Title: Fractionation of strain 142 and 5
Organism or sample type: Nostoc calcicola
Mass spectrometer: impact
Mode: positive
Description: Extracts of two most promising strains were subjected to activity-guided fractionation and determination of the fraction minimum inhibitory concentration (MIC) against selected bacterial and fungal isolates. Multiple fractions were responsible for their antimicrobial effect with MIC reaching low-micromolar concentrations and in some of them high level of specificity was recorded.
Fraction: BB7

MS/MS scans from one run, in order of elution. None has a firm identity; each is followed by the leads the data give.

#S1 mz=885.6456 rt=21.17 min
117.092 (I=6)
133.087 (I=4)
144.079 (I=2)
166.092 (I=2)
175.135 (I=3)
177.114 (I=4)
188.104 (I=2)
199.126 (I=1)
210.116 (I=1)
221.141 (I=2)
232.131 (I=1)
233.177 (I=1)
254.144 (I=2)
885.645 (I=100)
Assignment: Unassigned.

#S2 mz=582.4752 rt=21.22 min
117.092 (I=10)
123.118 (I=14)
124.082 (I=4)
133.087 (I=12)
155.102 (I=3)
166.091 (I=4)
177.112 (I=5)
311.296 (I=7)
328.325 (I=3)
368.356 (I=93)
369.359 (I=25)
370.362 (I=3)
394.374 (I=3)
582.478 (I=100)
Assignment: Tentative formulas, best first: C34H64NO6+ 0.50. If C34H64NO6+: assigned ions: 368.356 C23H46NO2+, 311.296 C20H39O2+, 123.118 C9H15+, 117.092 C6H13O2+.

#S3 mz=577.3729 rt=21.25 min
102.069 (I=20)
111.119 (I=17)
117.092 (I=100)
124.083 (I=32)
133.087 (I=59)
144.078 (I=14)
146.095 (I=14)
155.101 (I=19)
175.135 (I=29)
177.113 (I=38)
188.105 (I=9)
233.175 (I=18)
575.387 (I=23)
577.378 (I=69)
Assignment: By mass alone: 111.119 C8H15+.

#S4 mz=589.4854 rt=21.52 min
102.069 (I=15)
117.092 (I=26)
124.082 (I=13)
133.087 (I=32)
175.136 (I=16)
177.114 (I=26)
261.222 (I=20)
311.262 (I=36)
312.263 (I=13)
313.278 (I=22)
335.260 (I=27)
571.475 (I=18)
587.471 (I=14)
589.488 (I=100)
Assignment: Likely formula C37H64O5 ([M+H]+, ion C37H65O5+).
Annotated peaks: 117.092: C6H13O2+; 261.222: C18H29O+; 311.262: C19H35O3+; 313.278: C19H37O3+; 335.260: C21H35O3+; 571.475: C37H63O4+ (H2O lost); 589.488: C37H65O5+ (precursor)

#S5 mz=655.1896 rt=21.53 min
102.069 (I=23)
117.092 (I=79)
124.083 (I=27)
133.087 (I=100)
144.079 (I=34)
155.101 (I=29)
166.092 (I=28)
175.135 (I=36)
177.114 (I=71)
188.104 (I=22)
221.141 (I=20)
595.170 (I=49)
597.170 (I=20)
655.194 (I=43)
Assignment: Losses from the precursor: C2H4O2 to 595.170.

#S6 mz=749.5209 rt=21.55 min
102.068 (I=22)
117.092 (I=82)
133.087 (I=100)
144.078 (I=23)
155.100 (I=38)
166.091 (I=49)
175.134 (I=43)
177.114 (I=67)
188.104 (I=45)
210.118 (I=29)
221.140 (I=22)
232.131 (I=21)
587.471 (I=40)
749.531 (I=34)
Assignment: Losses from the precursor: C6H10O5 to 587.471.

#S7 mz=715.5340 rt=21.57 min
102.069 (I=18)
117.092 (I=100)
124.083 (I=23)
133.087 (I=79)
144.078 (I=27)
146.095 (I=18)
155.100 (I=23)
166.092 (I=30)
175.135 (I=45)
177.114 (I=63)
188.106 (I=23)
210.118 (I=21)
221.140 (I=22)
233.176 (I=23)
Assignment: No annotation.

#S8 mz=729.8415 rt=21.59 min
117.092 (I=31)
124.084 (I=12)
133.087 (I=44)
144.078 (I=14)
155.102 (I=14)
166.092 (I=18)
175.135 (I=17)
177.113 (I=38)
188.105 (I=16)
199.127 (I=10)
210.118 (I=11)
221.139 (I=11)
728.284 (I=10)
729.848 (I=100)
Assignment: Not annotated.

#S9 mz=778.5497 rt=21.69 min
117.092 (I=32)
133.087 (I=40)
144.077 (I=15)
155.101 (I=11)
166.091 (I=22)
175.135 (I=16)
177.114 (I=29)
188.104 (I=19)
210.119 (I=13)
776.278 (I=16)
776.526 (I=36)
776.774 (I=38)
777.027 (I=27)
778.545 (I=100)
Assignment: Unassigned.

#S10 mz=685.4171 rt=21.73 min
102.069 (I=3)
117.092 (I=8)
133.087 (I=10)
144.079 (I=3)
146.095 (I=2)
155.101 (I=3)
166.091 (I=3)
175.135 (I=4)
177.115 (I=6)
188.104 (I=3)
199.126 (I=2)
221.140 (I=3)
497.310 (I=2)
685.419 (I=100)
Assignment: Unknown.

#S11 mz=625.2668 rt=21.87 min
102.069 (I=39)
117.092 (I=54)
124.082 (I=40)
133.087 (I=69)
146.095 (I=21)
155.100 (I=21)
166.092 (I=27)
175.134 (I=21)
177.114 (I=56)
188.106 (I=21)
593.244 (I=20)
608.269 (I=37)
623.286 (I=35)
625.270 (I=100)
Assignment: Losses from the precursor: CH4O to 593.244.

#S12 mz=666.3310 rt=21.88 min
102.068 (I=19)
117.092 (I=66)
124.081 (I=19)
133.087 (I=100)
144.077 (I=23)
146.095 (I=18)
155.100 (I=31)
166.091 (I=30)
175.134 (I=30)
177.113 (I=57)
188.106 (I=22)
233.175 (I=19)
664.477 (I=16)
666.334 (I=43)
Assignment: Not annotated.

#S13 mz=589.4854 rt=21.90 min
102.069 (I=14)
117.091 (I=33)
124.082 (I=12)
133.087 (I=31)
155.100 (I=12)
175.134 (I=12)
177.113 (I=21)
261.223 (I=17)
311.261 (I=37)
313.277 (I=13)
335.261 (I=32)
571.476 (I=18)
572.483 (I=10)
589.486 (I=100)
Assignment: Likely formula C37H64O5 ([M+H]+, ion C37H65O5+). Likely class: Glycerolipids.
Annotated peaks: 117.091: C6H13O2+; 261.223: C18H29O+; 311.261: C19H35O3+; 313.277: C19H37O3+; 335.261: C21H35O3+; 571.476: C37H63O4+ (H2O lost); 589.486: C37H65O5+ (precursor)

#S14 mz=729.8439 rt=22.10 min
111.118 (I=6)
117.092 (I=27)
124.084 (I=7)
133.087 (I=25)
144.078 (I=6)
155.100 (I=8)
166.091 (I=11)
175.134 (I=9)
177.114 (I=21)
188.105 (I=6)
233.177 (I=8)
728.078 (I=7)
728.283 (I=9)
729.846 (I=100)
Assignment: By mass alone: 111.118 C8H15+.

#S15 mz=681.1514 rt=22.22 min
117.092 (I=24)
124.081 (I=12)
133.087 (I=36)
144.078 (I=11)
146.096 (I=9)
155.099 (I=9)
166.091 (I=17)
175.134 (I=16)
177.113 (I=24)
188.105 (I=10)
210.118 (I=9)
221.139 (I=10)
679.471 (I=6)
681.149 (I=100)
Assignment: No annotation.

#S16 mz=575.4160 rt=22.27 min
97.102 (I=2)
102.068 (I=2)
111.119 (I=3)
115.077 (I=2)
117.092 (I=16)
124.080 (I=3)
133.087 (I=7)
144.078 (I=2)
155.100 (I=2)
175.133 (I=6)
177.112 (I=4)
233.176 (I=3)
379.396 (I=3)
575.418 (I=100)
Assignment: Ion formula probably C29H60NaO9+. This ion alone may not settle the call.
Annotated peaks: 97.102: C7H13+; 111.119: C8H15+; 115.077: C6H11O2+; 117.092: C6H13O2+; 379.396: C26H51O+ (C3H9NaO8 lost); 575.418: C29H60NaO9+ (precursor)

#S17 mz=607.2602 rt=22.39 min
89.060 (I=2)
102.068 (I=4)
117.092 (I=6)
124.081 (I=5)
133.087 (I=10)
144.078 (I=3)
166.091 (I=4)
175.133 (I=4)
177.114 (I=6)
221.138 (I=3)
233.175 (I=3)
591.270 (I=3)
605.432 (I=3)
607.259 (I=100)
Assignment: Ion formula probably C35H35N4O6+. This ion alone may not settle the call.
Annotated peaks: 102.068: C3H8N3O+; 117.092: C6H13O2+; 607.259: C35H35N4O6+ (precursor)

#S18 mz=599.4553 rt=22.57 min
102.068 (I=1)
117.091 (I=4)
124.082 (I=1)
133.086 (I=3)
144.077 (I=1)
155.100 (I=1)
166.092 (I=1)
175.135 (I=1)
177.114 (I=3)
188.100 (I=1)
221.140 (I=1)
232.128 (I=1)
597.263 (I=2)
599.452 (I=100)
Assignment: [M+Na]+ of C32H64O8; a weak lead is CC(O)CCCCCCCCCCCCCCCCCCCCCC(O)CCOC1OC(CO)C(O)C(O)C1O or something close to it. Likely class: Fatty Acyls. This ion alone may not settle the call.
Annotated peaks: 117.091: C6H13O2+; 599.452: C32H64NaO8+ (precursor)

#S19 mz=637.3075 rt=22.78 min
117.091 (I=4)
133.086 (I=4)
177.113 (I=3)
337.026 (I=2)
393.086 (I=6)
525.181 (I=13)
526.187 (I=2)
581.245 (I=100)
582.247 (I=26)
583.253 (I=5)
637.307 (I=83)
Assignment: Losses from the precursor: C4H8 to 581.245. Tentative formulas, best first: C36H45O10+ 0.26. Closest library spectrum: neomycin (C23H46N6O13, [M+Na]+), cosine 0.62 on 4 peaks; too weak to name it.

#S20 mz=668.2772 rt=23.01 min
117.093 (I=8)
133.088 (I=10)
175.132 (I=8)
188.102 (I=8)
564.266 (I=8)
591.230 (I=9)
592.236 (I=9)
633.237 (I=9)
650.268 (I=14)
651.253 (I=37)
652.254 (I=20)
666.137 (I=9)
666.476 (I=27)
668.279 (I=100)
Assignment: Losses from the precursor: NH3 to 651.253, H2O to 650.268, H2O + NH3 to 633.237.

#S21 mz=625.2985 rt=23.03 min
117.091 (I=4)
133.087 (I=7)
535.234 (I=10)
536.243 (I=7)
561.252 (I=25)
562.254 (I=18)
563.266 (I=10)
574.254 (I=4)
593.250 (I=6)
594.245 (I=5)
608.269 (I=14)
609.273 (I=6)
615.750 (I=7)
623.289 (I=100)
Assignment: Losses from the precursor: NH3 to 608.269. Tentative formulas, best first: C30H45N2O12+ 0.10.

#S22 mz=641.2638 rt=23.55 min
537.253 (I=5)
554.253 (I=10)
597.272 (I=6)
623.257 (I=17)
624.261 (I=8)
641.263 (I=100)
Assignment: Likely formula C34H40O12 ([M+H]+, ion C34H41O12+).
Annotated peaks: 537.253: C31H37O8+ (C3H4O4 lost); 597.272: C33H41O10+ (CO2 lost); 623.257: C34H39O11+ (H2O lost); 641.263: C34H41O12+ (precursor)
Candidates for C34H40O12 [M+H]+, with the chance of each: CC=C(C)C(=O)OC1C2(C)CC3(O)C1(O)C1OC4(C)OC15C1=CC(=O)OC(c6ccoc6)C1(C)CCC5(O4)C3(C)C2CC(=O)OC, p=0.41; something else, p=0.59

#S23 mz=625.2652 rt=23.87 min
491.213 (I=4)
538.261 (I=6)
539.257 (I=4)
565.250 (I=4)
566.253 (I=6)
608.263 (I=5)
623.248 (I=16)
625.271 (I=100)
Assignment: Ion formula probably C32H42NaO11+.
Annotated peaks: 539.257: C27H39O11+ (C5H3Na lost); 625.271: C32H42NaO11+ (precursor)

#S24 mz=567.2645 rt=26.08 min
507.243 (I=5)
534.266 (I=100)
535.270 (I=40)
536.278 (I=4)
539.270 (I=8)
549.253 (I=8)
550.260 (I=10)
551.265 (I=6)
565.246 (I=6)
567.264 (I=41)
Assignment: Tentative formulas, best first: C32H39O9+ 0.65. Top candidate: [M+H]+ of C32H38O9. If C32H39O9+: fragment formulas: 549.253 C32H37O8+, 539.270 C31H39O8+, 507.243 C30H35O7+.

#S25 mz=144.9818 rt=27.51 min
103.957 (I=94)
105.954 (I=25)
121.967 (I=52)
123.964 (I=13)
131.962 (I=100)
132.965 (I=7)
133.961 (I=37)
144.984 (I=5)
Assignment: Likely inorganic or metal-containing ion.

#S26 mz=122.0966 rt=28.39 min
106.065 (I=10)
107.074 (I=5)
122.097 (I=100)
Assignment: [M+H]+ of C8H11N; a weak lead is N,N-Dimethylaniline, CN(C)c1ccccc1 or something close to it. Likely class: Pyridines and derivatives.
Annotated peaks: 106.065: C7H8N+ (CH4 lost); 122.097: C8H12N+ (precursor)
Candidates for C8H11N [M+H]+, with the chance of each: N,N-Dimethylaniline, CN(C)c1ccccc1, p=0.29; 2,4,6-Trimethylpyridine, Cc1cc(C)nc(C)c1, p=0.05; something else, p=0.66

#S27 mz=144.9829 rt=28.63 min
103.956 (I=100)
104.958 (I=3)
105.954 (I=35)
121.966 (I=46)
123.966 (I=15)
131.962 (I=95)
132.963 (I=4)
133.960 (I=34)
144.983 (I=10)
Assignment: Likely inorganic or metal-containing ion.

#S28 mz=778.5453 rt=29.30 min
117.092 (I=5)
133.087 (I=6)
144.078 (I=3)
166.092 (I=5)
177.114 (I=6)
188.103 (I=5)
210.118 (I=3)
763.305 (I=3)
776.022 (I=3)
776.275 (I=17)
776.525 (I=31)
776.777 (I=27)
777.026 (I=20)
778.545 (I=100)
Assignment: No confident match or formula.

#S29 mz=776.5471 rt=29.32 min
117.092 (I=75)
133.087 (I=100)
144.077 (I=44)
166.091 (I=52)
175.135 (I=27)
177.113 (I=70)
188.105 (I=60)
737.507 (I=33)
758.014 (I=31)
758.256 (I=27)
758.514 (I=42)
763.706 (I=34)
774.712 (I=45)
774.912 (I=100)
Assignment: Not annotated.
